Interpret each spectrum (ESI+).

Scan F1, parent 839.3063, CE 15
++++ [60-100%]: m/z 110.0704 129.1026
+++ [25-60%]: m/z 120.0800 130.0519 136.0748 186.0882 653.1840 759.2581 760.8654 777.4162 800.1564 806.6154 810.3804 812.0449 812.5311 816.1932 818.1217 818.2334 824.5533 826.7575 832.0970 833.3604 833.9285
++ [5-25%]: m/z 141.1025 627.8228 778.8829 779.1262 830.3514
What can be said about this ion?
Small ions: 141.1025 C7H13N2O+, 129.1026 C6H13N2O+. No formula scored well. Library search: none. The spectrum may be mixed. Retention 14.5 min.

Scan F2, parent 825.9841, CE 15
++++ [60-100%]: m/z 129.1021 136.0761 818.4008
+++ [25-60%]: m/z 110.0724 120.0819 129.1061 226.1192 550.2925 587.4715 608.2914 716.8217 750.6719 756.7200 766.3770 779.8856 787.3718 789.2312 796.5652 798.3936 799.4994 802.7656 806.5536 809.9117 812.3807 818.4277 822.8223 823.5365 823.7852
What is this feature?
Small ions: 136.0761 C8H10NO+, 120.0819 C8H10N+. No formula scored well. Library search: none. The spectrum may be mixed. Retention 14.5 min.

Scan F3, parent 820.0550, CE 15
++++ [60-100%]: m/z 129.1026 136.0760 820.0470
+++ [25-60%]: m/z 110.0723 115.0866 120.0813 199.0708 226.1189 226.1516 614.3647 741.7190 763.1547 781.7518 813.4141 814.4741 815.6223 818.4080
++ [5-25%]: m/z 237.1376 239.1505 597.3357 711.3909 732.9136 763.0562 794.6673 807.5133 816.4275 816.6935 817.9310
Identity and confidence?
Small ions: 136.0760 C8H10NO+, 129.1026 C6H13N2O+, 120.0813 C8H10N+, 115.0866 C5H11N2O+. No formula scored well. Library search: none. The spectrum may be mixed. Retention 14.5 min.

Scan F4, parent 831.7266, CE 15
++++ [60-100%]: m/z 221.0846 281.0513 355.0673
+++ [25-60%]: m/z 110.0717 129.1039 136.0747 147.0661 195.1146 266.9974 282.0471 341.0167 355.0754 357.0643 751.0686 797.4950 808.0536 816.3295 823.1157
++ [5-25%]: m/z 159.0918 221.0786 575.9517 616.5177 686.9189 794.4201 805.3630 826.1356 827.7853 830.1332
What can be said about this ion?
Small ions: 159.0918 C10H11N2+, 110.0717 C5H8N3+. No formula scored well. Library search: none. The spectrum may be mixed. Retention 14.5 min.

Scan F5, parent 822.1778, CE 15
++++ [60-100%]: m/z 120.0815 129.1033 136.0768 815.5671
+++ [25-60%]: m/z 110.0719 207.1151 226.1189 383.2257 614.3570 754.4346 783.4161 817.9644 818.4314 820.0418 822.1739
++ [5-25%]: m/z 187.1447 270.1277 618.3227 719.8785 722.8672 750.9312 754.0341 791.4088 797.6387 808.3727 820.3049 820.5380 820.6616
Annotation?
Small ions: 136.0768 C8H10NO+, 129.1033 C6H13N2O+, 120.0815 C8H10N+. No formula scored well. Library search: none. The spectrum may be mixed. Retention 14.6 min.

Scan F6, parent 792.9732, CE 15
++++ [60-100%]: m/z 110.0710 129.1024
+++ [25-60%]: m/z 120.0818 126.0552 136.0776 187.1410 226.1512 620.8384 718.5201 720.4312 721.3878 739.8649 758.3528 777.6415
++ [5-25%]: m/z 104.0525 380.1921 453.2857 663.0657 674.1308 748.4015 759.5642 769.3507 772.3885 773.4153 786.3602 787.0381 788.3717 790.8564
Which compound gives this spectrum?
Small ions: 120.0818 C8H10N+, 110.0710 C5H8N3+. No formula scored well. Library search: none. The spectrum may be mixed. Retention 14.6 min.

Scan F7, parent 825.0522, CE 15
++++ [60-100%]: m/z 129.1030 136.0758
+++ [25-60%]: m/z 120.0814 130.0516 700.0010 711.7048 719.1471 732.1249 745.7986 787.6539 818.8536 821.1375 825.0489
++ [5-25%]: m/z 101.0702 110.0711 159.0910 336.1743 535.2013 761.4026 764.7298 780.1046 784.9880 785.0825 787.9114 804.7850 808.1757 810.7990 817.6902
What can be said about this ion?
Small ions: 129.1030 C6H13N2O+, 120.0814 C8H10N+, 110.0711 C5H8N3+. No formula scored well. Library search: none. The spectrum may be mixed. Retention 14.6 min.

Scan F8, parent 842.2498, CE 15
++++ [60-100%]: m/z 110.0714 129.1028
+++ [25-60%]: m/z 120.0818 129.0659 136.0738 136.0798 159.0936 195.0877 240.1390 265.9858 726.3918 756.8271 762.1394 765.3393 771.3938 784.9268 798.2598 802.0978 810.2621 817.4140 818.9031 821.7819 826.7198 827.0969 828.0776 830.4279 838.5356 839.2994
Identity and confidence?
Small ions: 129.1028 C6H13N2O+, 129.0659 C5H9N2O2+, 120.0818 C8H10N+, 110.0714 C5H8N3+. No formula scored well. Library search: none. The spectrum may be mixed. Retention 14.7 min.

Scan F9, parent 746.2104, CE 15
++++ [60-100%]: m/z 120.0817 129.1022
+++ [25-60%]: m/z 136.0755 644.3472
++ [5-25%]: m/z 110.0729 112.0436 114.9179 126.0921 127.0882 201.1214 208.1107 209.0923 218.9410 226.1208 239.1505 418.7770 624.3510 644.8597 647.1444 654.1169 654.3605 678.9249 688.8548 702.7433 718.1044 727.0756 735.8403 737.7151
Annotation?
Reads as multiply charged ion. This ion alone may not settle the call. The spectrum may be mixed. Retention 14.9 min.

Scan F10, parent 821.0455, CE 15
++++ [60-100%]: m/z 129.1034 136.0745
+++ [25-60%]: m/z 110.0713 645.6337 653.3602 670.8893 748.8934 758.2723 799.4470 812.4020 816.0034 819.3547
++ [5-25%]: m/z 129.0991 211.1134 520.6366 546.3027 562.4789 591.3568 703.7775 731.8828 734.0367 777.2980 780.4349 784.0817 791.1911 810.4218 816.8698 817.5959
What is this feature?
Small ions: 129.1034 C6H13N2O+, 110.0713 C5H8N3+. No formula scored well. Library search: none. The spectrum may be mixed. Retention 15.0 min.

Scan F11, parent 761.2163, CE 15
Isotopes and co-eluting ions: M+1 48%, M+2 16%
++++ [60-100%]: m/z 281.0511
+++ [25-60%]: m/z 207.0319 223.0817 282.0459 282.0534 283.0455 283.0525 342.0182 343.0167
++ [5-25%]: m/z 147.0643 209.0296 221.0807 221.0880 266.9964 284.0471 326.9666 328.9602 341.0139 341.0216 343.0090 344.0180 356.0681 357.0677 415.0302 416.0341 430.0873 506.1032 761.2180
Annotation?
Reads as siloxane background ion. A better scan would help confirm this. Retention 19.9 min.

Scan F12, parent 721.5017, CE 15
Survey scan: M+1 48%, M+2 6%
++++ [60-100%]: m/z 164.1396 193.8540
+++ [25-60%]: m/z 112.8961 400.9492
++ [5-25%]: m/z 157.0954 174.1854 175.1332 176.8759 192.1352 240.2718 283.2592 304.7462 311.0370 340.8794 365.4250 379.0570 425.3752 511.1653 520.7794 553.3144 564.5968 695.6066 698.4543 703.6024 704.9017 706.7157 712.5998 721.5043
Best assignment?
Small ions: 174.1854 C10H24NO+, 164.1396 C6H18N3O2+. No formula scored well. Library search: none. Retention 22.0 min.

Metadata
Acquired on: Waters SYNAPT G2-S
